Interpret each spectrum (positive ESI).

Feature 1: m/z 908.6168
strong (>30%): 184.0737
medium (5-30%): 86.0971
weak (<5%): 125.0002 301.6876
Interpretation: Tentatively the lipid PC 46:11 (C54H86NO8P, [M+H]+). Observed at 564 s.
Peak formulas, by exact mass: 86.0971: C5H12N+ | 184.0737: C5H15NO4P+

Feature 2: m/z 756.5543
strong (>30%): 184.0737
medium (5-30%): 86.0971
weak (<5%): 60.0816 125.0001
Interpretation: C42H79NO8P+; most likely C42H78NO8P as [M+H]+. No structure assigned. Class: Glycerophospholipids. Observed at 565 s.
Peak formulas, by exact mass: 86.0971: C5H12N+ | 184.0737: C5H15NO4P+

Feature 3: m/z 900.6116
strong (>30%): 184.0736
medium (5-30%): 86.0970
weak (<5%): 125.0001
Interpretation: Best ion formula, uncertain: C52H87NO9P+. Observed at 568 s.
Peak formulas, by exact mass: 86.0970: C5H12N+ | 184.0736: C5H15NO4P+

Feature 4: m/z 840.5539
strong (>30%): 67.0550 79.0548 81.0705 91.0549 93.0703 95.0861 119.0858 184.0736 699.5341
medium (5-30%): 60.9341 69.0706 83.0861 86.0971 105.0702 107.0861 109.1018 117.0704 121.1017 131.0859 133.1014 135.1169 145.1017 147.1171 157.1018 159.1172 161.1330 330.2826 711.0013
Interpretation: Composition C49H79NO8P+; not identified further. Class: Glycerophospholipids. Observed at 569 s.
Peak formulas, by exact mass: 67.0550: C5H7+ | 69.0706: C5H9+ | 79.0548: C6H7+ | 81.0705: C6H9+ | 83.0861: C6H11+ | 86.0971: C5H12N+ | 91.0549: C7H7+ | 93.0703: C7H9+ | 95.0861: C7H11+ | 105.0702: C8H9+ | 107.0861: C8H11+ | 109.1018: C8H13+ | 117.0704: C9H9+ | 119.0858: C9H11+ | 121.1017: C9H13+ | 131.0859: C10H11+ | 133.1014: C10H13+ | 135.1169: C10H15+ | 145.1017: C11H13+ | 147.1171: C11H15+ | 157.1018: C12H13+ | 159.1172: C12H15+ | 161.1330: C12H17+ | 184.0736: C5H15NO4P+

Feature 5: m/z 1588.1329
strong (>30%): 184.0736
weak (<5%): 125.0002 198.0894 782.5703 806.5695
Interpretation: Best ion formula, uncertain: C90H161N2O16P2+. Observed at 571 s.
Peak formulas, by exact mass: 184.0736: C5H15NO4P+

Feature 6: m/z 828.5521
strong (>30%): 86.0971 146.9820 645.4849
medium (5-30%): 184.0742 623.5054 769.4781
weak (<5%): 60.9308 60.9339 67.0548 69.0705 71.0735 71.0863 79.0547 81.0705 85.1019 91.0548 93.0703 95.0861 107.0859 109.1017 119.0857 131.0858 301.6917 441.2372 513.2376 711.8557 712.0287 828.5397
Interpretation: C46H80NNaO8P+; most likely C46H80NO8P as [M+Na]+. No structure assigned. Class: Glycerophospholipids. Observed at 571 s.
Peak formulas, by exact mass: 86.0971: C5H12N+ | 95.0861: C7H11+ | 146.9820: C2H5NaO4P+ | 769.4781: C43H71NaO8P+

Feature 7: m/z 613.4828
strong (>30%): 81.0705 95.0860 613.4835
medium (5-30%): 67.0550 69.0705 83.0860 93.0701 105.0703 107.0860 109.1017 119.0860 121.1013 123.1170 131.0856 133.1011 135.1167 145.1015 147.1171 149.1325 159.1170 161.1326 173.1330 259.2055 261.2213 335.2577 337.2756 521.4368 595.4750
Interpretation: Best ion formula, uncertain: C39H65O5+. Observed at 572 s.
Peak formulas, by exact mass: 67.0550: C5H7+ | 69.0705: C5H9+ | 81.0705: C6H9+ | 83.0860: C6H11+ | 93.0701: C7H9+ | 95.0860: C7H11+ | 105.0703: C8H9+ | 107.0860: C8H11+ | 109.1017: C8H13+ | 119.0860: C9H11+ | 121.1013: C9H13+ | 123.1170: C9H15+ | 131.0856: C10H11+ | 133.1011: C10H13+ | 135.1167: C10H15+ | 145.1015: C11H13+ | 147.1171: C11H15+ | 149.1325: C11H17+ | 159.1170: C12H15+ | 161.1326: C12H17+ | 173.1330: C13H17+ | 259.2055: C18H27O+ | 261.2213: C18H29O+ | 337.2756: C21H37O3+ | 521.4368: C36H57O2+ | 595.4750: C39H63O4+ | 613.4835: C39H65O5+ precursor

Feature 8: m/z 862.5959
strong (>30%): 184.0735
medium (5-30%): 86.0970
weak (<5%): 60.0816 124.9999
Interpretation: Best ion formula, uncertain: C49H85NO9P+. Another ion of the same compound would help confirm this. Observed at 572 s.
Peak formulas, by exact mass: 86.0970: C5H12N+ | 184.0735: C5H15NO4P+

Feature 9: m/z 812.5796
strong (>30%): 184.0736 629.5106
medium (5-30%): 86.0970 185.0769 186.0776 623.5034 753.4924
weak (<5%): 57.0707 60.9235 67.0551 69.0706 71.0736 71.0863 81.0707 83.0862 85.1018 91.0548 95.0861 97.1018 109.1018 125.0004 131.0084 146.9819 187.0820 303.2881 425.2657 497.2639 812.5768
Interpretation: Best ion formula, uncertain: C45H83NO9P+. Observed at 575 s.
Peak formulas, by exact mass: 86.0970: C5H12N+ | 184.0736: C5H15NO4P+ | 623.5034: C34H72O7P+ | 812.5768: C45H83NO9P+ precursor

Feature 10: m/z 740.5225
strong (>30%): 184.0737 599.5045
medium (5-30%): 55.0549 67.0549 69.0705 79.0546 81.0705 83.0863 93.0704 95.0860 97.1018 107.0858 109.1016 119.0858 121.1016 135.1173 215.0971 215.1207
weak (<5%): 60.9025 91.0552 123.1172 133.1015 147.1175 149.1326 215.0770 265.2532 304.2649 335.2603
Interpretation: Composition C41H75NO8P+; not identified further. Class: Glycerophospholipids. This scan alone may not settle the call. Observed at 579 s.
Peak formulas, by exact mass: 55.0549: C4H7+ | 67.0549: C5H7+ | 69.0705: C5H9+ | 79.0546: C6H7+ | 81.0705: C6H9+ | 83.0863: C6H11+ | 93.0704: C7H9+ | 95.0860: C7H11+ | 97.1018: C7H13+ | 107.0858: C8H11+ | 109.1016: C8H13+ | 119.0858: C9H11+ | 121.1016: C9H13+ | 135.1173: C10H15+ | 149.1326: C11H17+ | 184.0737: C5H15NO4P+ | 265.2532: C18H33O+ | 304.2649: C20H34NO+ | 599.5045: C39H67O4+

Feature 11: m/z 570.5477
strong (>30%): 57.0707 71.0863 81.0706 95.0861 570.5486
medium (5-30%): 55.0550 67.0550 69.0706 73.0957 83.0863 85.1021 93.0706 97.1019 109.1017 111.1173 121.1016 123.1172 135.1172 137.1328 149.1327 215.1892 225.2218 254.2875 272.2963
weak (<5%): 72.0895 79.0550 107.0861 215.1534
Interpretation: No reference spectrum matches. Candidate ion formulas, none certain: C35H72NO4+ 0.84. Under C35H72NO4+: fragments: 272.2963 C17H38NO+, 225.2218 C15H29O+, 149.1327 C11H17+, 137.1328 C10H17+, 135.1172 C10H15+, 123.1172 C9H15+, 121.1016 C9H13+, 111.1173 C8H15+, 109.1017 C8H13+, 107.0861 C8H11+, 97.1019 C7H13+, 95.0861 C7H11+, 93.0706 C7H9+, 85.1021 C6H13+, 83.0863 C6H11+, 81.0706 C6H9+, 79.0550 C6H7+, 71.0863 C5H11+, 69.0706 C5H9+, 67.0550 C5H7+, 57.0707 C4H9+, 55.0550 C4H7+. Observed at 581 s.

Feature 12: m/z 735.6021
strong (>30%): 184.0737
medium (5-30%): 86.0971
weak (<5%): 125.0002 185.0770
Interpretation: C40H84N2O7P+; most likely C40H80NO7P as [M+NH4]+. No structure assigned. Class: Glycerophospholipids. Observed at 583 s.
Peak formulas, by exact mass: 86.0971: C5H12N+ | 184.0737: C5H15NO4P+

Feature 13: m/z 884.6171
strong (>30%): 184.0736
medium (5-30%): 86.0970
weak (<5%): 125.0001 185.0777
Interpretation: Best ion formula, uncertain: C52H87NO8P+. Another ion of the same compound would help confirm this. Observed at 584 s.
Peak formulas, by exact mass: 86.0970: C5H12N+ | 184.0736: C5H15NO4P+

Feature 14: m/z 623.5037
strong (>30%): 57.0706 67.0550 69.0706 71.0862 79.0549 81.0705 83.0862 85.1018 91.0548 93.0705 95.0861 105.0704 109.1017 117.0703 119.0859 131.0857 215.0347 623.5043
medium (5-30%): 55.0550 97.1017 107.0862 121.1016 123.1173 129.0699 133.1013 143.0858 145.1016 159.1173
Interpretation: Best ion formula, uncertain: C41H67O4+. Observed at 584 s.
Peak formulas, by exact mass: 55.0550: C4H7+ | 57.0706: C4H9+ | 67.0550: C5H7+ | 69.0706: C5H9+ | 71.0862: C5H11+ | 79.0549: C6H7+ | 81.0705: C6H9+ | 83.0862: C6H11+ | 85.1018: C6H13+ | 91.0548: C7H7+ | 93.0705: C7H9+ | 95.0861: C7H11+ | 97.1017: C7H13+ | 105.0704: C8H9+ | 107.0862: C8H11+ | 109.1017: C8H13+ | 117.0703: C9H9+ | 119.0859: C9H11+ | 121.1016: C9H13+ | 123.1173: C9H15+ | 129.0699: C10H9+ | 131.0857: C10H11+ | 133.1013: C10H13+ | 143.0858: C11H11+ | 145.1016: C11H13+ | 159.1173: C12H15+ | 215.0347: C12H7O4+ | 623.5043: C41H67O4+ precursor

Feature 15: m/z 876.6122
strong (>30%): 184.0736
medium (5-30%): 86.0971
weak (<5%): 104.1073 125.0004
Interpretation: Probably PC 42:7;O, C50H86NO9P, as [M+H]+. Observed at 585 s.
Peak formulas, by exact mass: 86.0971: C5H12N+ | 184.0736: C5H15NO4P+

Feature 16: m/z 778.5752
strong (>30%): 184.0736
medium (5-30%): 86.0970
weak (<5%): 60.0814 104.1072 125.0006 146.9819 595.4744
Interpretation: Best ion formula, uncertain: C45H81NO7P+. Observed at 585 s.
Peak formulas, by exact mass: 86.0970: C5H12N+ | 184.0736: C5H15NO4P+

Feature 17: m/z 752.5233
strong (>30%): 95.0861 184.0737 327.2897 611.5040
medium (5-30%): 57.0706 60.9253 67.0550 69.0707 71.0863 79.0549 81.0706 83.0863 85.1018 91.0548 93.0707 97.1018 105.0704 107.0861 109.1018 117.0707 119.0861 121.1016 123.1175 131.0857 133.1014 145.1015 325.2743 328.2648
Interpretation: Composition C42H75NO8P+; not identified further. Class: Glycerophospholipids. Observed at 585 s.
Peak formulas, by exact mass: 57.0706: C4H9+ | 67.0550: C5H7+ | 69.0707: C5H9+ | 71.0863: C5H11+ | 79.0549: C6H7+ | 81.0706: C6H9+ | 83.0863: C6H11+ | 85.1018: C6H13+ | 91.0548: C7H7+ | 93.0707: C7H9+ | 95.0861: C7H11+ | 97.1018: C7H13+ | 105.0704: C8H9+ | 107.0861: C8H11+ | 109.1018: C8H13+ | 117.0707: C9H9+ | 119.0861: C9H11+ | 121.1016: C9H13+ | 123.1175: C9H15+ | 131.0857: C10H11+ | 133.1014: C10H13+ | 145.1015: C11H13+ | 184.0737: C5H15NO4P+ | 325.2743: C20H37O3+ | 327.2897: C20H39O3+ | 328.2648: C22H34NO+

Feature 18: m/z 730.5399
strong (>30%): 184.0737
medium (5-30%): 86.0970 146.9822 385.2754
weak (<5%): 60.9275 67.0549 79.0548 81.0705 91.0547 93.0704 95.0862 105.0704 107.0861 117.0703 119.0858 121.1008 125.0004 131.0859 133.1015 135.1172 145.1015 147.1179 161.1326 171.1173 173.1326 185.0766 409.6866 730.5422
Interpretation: Tentatively the lipid PC 32:2 (C40H76NO8P, [M+H]+). Observed at 586 s.
Peak formulas, by exact mass: 67.0549: C5H7+ | 79.0548: C6H7+ | 86.0970: C5H12N+ | 91.0547: C7H7+ | 93.0704: C7H9+ | 95.0862: C7H11+ | 184.0737: C5H15NO4P+ | 385.2754: C25H37O3+ | 730.5422: C40H77NO8P+ precursor

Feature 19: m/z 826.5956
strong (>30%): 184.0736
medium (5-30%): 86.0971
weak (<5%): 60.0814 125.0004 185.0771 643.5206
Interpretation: Best ion formula, uncertain: C46H85NO9P+. Observed at 586 s.
Peak formulas, by exact mass: 86.0971: C5H12N+ | 184.0736: C5H15NO4P+

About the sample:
Species: Danio rerio
MS platform: Thermo Q Exactive HF-X Orbitrap
Genotype: wild type
Time: 4 weeks
Method: reversed phase C18, positive/negative switching, lipidomics
Material: muscle
Sample: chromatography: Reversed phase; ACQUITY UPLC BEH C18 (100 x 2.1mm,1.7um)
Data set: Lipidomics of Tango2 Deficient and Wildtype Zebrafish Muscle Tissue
